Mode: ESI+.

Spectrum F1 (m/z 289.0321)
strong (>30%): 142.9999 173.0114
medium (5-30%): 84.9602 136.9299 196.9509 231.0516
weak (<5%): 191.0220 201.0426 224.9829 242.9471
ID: Tentative formulas, best first: C8H10N4O6P+ (score 0.12, explains 79%). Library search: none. Retention 0.2 min.

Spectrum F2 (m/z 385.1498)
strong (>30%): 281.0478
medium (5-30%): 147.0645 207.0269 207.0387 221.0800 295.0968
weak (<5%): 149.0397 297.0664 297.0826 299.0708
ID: Likely siloxane background ion. Confidence 0.95. Retention 5.4 min.

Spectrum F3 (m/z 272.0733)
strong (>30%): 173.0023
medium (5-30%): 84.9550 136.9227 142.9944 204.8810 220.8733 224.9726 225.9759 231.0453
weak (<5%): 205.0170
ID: Tentative formulas, best first: C12H12F2NO4+ (score 0.10, explains 43%). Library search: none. Retention 0.1 min.

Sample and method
Instrument: TripleTOF 5600
Study design: Aspergillus sydowii was grown at optimal (1 M) and saturated (5.13 M) NaCl to study the metabolome under hypersaline stress. Culture supernatants were compared with their matching salt media controls without the fungus.
Method: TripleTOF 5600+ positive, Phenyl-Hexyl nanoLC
Run type: blank
Data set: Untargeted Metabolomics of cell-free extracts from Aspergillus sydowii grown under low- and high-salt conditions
